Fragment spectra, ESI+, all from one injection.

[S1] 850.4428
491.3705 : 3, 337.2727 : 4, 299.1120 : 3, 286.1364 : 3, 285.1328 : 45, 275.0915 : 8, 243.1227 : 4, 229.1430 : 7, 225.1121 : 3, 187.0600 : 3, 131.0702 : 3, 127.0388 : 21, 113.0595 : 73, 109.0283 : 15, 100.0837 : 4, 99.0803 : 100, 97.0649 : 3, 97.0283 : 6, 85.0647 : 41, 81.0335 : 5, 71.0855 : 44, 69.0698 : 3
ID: By mass alone: 127.0388 C6H7O3+, 113.0595 C6H9O2+, 109.0283 C6H5O2+, 99.0803 C6H11O+, 97.0283 C5H5O2+, 85.0647 C5H9O+, 81.0335 C5H5O+, 71.0855 C5H11+. Retention time: 407 s.

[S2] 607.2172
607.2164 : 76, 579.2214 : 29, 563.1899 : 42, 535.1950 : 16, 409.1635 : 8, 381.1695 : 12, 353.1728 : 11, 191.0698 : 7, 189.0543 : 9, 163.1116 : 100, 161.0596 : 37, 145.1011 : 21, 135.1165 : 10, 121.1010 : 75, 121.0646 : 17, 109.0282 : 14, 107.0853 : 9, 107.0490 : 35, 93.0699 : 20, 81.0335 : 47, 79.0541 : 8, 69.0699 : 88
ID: Best ion formula, uncertain: C33H35O11+. (p = 0.79). Retention time: 407 s.
Peaks:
607.2164 = precursor
579.2214 = C32H35O10+ (CO lost)
563.1899 = C31H31O10+ (C2H4O lost)
535.1950 = C30H31O9+ (C3H4O2 lost)
409.1635 = C24H25O6+
381.1695 = C23H25O5+
191.0698 = C11H11O3+
189.0543 = C11H9O3+
163.1116 = C11H15O+
161.0596 = C10H9O2+
145.1011 = C11H13+
135.1165 = C10H15+
121.1010 = C9H13+
121.0646 = C8H9O+
109.0282 = C6H5O2+
107.0853 = C8H11+
107.0490 = C7H7O+
93.0699 = C7H9+
81.0335 = C5H5O+
79.0541 = C6H7+
69.0699 = C5H9+

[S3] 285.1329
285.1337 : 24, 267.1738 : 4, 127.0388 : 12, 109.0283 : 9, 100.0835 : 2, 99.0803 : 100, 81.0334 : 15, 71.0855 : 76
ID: Best ion formula, uncertain: C14H21O6+. (p = 0.82). Retention time: 407 s.
Peaks:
285.1337 = precursor
127.0388 = C6H7O3+
109.0283 = C6H5O2+
99.0803 = C6H11O+
81.0334 = C5H5O+
71.0855 = C5H11+
Candidates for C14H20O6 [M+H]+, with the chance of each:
CC(=O)OC1COC2C1OC1OC3(CCCCC3)OC12 0.13
other 0.87

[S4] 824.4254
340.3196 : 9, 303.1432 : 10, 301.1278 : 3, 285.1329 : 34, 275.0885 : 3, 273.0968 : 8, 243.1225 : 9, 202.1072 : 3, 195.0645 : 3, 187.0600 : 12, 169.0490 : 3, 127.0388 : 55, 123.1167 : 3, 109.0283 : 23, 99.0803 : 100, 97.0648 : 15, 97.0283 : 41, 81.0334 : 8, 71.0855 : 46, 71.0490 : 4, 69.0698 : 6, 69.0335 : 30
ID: Best ion formula, uncertain: C38H66NO18+. (p = 0.51). Retention time: 408 s.
Peaks:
340.3196 = C21H42NO2+
303.1432 = C14H23O7+
285.1329 = C14H21O6+
273.0968 = C12H17O7+
243.1225 = C12H19O5+
187.0600 = C8H11O5+
127.0388 = C6H7O3+
109.0283 = C6H5O2+
99.0803 = C6H11O+
97.0648 = C6H9O+
97.0283 = C5H5O2+
81.0334 = C5H5O+
71.0855 = C5H11+
71.0490 = C4H7O+
69.0698 = C5H9+
69.0335 = C4H5O+

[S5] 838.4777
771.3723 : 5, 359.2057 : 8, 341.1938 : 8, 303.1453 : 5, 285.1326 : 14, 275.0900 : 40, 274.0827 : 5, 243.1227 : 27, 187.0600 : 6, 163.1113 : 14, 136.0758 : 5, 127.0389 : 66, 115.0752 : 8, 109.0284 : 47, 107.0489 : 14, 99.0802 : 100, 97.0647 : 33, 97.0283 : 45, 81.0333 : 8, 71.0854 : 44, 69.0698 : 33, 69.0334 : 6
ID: Likely formula C40H68O17 ([M+NH4]+, ion C40H72NO17+). (p = 0.83). Retention time: 411 s.
Peaks:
359.2057 = C18H31O7+
285.1326 = C14H21O6+
275.0900 = C15H15O5+
243.1227 = C12H19O5+
187.0600 = C8H11O5+
163.1113 = C11H15O+
127.0389 = C6H7O3+
115.0752 = C6H11O2+
109.0284 = C6H5O2+
107.0489 = C7H7O+
99.0802 = C6H11O+
97.0647 = C6H9O+
97.0283 = C5H5O2+
81.0333 = C5H5O+
71.0854 = C5H11+
69.0698 = C5H9+
69.0334 = C4H5O+

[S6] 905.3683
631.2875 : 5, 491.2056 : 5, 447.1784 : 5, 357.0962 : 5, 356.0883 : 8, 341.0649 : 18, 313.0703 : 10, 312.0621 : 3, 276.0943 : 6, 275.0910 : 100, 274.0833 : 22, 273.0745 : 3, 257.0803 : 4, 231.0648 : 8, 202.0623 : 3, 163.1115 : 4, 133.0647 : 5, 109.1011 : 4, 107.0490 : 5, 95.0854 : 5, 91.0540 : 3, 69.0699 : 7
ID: By mass alone: 107.0490 C7H7O+, 69.0699 C5H9+. Retention time: 424 s.

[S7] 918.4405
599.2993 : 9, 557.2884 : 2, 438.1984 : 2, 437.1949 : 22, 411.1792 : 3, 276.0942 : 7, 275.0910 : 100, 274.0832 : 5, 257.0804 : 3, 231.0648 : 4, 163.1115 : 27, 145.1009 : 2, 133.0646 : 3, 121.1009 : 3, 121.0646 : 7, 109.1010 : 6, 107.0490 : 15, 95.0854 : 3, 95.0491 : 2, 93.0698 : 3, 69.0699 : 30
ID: By mass alone: 163.1115 C11H15O+, 121.0646 C8H9O+, 109.1010 C8H13+, 107.0490 C7H7O+, 69.0699 C5H9+. Retention time: 424 s.

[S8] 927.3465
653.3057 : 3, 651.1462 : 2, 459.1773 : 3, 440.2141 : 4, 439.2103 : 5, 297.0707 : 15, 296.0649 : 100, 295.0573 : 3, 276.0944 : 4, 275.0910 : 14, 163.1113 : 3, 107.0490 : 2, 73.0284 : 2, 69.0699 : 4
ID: Best ion formula, uncertain: C44H55N4O18+. Retention time: 425 s.

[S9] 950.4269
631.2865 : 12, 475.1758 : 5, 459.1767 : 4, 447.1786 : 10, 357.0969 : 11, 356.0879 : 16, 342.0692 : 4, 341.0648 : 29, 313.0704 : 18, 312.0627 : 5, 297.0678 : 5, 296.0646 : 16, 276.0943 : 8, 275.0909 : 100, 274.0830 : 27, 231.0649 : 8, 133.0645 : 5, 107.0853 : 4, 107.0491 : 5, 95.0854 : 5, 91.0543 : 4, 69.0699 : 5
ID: By mass alone: 95.0854 C7H11+, 69.0699 C5H9+. Retention time: 426 s.

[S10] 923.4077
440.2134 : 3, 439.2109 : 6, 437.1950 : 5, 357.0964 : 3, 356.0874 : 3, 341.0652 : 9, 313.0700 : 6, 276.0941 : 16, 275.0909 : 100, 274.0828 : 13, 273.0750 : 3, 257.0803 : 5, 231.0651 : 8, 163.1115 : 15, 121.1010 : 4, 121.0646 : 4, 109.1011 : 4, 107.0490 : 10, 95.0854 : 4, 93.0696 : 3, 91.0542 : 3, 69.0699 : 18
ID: By mass alone: 163.1115 C11H15O+, 107.0490 C7H7O+, 69.0699 C5H9+. Retention time: 426 s.

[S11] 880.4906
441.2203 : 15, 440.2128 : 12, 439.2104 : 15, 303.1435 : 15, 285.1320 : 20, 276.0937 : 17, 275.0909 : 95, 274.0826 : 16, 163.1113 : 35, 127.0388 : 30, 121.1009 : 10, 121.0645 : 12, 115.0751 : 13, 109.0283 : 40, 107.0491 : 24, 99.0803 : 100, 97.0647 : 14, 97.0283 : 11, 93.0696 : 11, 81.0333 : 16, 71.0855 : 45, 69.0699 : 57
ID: By mass alone: 163.1113 C11H15O+, 127.0388 C6H7O3+, 121.1009 C9H13+, 121.0645 C8H9O+, 115.0751 C6H11O2+, 109.0283 C6H5O2+, 107.0491 C7H7O+, 99.0803 C6H11O+, 97.0647 C6H9O+, 97.0283 C5H5O2+, 93.0696 C7H9+, 81.0333 C5H5O+, 71.0855 C5H11+, 69.0699 C5H9+. Retention time: 427 s.

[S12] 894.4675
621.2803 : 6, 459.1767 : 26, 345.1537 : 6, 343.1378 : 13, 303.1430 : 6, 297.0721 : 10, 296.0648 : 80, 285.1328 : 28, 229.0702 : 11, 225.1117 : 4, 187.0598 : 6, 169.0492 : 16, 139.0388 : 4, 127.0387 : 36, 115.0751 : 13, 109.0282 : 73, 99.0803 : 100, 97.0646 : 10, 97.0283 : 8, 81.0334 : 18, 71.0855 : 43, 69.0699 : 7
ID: Best ion formula, uncertain: C42H72NO19+. (p = 0.55). Retention time: 429 s.
Peaks:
345.1537 = C16H25O8+
343.1378 = C16H23O8+
303.1430 = C14H23O7+
285.1328 = C14H21O6+
229.0702 = C10H13O6+
187.0598 = C8H11O5+
169.0492 = C8H9O4+
139.0388 = C7H7O3+
127.0387 = C6H7O3+
115.0751 = C6H11O2+
109.0282 = C6H5O2+
99.0803 = C6H11O+
97.0646 = C6H9O+
97.0283 = C5H5O2+
81.0334 = C5H5O+
71.0855 = C5H11+
69.0699 = C5H9+

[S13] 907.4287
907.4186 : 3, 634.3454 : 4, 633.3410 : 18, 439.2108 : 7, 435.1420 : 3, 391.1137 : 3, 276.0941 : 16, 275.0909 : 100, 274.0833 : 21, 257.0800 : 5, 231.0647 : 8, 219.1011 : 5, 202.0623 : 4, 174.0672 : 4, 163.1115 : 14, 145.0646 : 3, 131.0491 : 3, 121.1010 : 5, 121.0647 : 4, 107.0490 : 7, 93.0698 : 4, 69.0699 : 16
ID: By mass alone: 163.1115 C11H15O+, 107.0490 C7H7O+, 69.0699 C5H9+. Retention time: 431 s.

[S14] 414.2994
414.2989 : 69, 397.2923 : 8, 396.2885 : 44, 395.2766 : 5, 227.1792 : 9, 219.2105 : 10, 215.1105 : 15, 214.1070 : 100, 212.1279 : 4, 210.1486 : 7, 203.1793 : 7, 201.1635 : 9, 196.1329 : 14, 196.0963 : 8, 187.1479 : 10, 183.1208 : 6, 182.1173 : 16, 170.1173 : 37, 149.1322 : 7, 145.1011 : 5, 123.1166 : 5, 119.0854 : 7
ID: Likely formula C26H39NO3 ([M+H]+, ion C26H40NO3+). (p = 0.99). Retention time: 432 s.
Peaks:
414.2989 = precursor
396.2885 = C26H38NO2+ (H2O lost)
227.1792 = C17H23+
219.2105 = C16H27+
212.1279 = C11H18NO3+
210.1486 = C12H20NO2+
203.1793 = C15H23+
201.1635 = C15H21+
196.1329 = C11H18NO2+
196.0963 = C10H14NO3+
187.1479 = C14H19+
182.1173 = C10H16NO2+
170.1173 = C9H16NO2+
149.1322 = C11H17+
145.1011 = C11H13+
123.1166 = C9H15+
119.0854 = C9H11+
Candidates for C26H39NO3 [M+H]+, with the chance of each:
CC=C(C)C1C=CC2CC(C)CC(C)C2C1C(O)=C1C(=O)C(C(C)CC)N(C)C1=O 0.28
Trichobotrysin E, CC=C(C)C1C(C)=CC2CCCC(C)C2C1C(O)=C1C(=O)C(C(C)CC)N(C)C1=O 0.17
other 0.55

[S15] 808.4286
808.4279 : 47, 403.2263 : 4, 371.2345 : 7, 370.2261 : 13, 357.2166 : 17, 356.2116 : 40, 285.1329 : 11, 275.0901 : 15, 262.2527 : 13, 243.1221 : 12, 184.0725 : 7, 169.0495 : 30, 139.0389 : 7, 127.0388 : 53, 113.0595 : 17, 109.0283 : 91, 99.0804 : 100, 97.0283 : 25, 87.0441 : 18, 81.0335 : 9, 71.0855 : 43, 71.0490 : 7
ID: Likely formula C38H62O17 ([M+NH4]+, ion C38H66NO17+). (p = 0.72). Retention time: 432 s.
Peaks:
808.4279 = precursor
403.2263 = C27H31O3+
356.2116 = C26H28O+•
285.1329 = C14H21O6+
275.0901 = C15H15O5+
262.2527 = C18H32N+
243.1221 = C12H19O5+
169.0495 = C8H9O4+
139.0389 = C7H7O3+
127.0388 = C6H7O3+
113.0595 = C6H9O2+
109.0283 = C6H5O2+
99.0804 = C6H11O+
97.0283 = C5H5O2+
87.0441 = C4H7O2+
81.0335 = C5H5O+
71.0855 = C5H11+
71.0490 = C4H7O+

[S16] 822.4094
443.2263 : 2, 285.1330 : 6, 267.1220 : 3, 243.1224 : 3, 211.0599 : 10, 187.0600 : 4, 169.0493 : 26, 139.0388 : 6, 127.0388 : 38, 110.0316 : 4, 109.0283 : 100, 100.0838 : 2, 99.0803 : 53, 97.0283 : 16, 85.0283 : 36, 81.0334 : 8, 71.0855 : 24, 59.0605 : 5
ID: Likely formula C38H60O18 ([M+NH4]+, ion C38H64NO18+). (p = 0.86). Retention time: 432 s.
Peaks:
285.1330 = C14H21O6+
211.0599 = C10H11O5+
187.0600 = C8H11O5+
169.0493 = C8H9O4+
139.0388 = C7H7O3+
127.0388 = C6H7O3+
109.0283 = C6H5O2+
99.0803 = C6H11O+
97.0283 = C5H5O2+
85.0283 = C4H5O2+
81.0334 = C5H5O+
71.0855 = C5H11+

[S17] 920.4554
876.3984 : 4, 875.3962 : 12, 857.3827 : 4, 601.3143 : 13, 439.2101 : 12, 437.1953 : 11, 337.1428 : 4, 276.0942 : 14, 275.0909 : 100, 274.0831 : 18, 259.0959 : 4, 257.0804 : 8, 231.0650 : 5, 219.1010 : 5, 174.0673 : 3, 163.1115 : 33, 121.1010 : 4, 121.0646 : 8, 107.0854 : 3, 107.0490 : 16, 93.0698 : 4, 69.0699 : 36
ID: Mass differences fit C2H7N to 875.3962. By mass alone: 163.1115 C11H15O+, 121.0646 C8H9O+, 107.0490 C7H7O+, 69.0699 C5H9+. Retention time: 435 s.

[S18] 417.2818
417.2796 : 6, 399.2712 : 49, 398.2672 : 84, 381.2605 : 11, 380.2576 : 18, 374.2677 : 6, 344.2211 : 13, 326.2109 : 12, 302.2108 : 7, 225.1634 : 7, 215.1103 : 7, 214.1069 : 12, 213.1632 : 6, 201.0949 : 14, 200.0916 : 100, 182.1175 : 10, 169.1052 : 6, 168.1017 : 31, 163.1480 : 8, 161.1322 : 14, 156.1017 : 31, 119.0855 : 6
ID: Likely formula C25H37NO4 ([M+H]+, ion C25H38NO4+). The selected precursor is its M+1 isotope peak. (p = 0.86). Retention time: 436 s.

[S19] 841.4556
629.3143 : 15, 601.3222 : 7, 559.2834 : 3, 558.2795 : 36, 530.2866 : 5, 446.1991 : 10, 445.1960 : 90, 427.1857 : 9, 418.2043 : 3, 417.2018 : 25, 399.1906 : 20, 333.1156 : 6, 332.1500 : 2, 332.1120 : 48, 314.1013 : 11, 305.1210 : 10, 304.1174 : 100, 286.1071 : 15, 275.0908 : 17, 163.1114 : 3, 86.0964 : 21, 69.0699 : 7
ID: By mass alone: 86.0964 C5H12N+, 69.0699 C5H9+. Retention time: 437 s.

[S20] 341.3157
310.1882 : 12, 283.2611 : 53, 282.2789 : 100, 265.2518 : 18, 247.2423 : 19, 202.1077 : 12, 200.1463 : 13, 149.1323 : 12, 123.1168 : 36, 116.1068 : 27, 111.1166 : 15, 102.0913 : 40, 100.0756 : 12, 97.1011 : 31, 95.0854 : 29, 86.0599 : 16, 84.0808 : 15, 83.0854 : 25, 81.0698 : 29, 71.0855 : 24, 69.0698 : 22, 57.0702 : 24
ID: By mass alone: 123.1168 C9H15+, 116.1068 C6H14NO+, 111.1166 C8H15+, 102.0913 C5H12NO+, 100.0756 C5H10NO+, 97.1011 C7H13+, 95.0854 C7H11+, 86.0599 C4H8NO+, 84.0808 C5H10N+, 83.0854 C6H11+, 81.0698 C6H9+, 71.0855 C5H11+, 69.0698 C5H9+, 57.0702 C4H9+. Retention time: 437 s.

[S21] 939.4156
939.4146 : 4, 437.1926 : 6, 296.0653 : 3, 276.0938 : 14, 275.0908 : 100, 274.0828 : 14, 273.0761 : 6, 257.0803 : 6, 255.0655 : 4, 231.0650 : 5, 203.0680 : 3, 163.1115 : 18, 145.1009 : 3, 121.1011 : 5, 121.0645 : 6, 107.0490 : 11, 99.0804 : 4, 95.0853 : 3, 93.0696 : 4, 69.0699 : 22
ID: By mass alone: 163.1115 C11H15O+, 121.1011 C9H13+, 121.0645 C8H9O+, 107.0490 C7H7O+, 69.0699 C5H9+. Retention time: 438 s.

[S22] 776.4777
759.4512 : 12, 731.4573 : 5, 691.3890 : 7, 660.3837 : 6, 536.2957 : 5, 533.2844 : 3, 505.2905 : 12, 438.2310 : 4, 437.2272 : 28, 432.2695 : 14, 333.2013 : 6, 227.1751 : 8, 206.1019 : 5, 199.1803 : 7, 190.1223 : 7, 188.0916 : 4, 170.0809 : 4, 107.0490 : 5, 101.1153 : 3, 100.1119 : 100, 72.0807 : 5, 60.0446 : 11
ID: Mass differences fit NH3 to 759.4512. By mass alone: 107.0490 C7H7O+, 100.1119 C6H14N+, 72.0807 C4H10N+, 60.0446 C2H6NO+. Retention time: 439 s.

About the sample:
Mass spectrometer: Q Exactive
This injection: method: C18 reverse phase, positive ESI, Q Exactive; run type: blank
Title: Chemical and Genetic Fungal Diversity
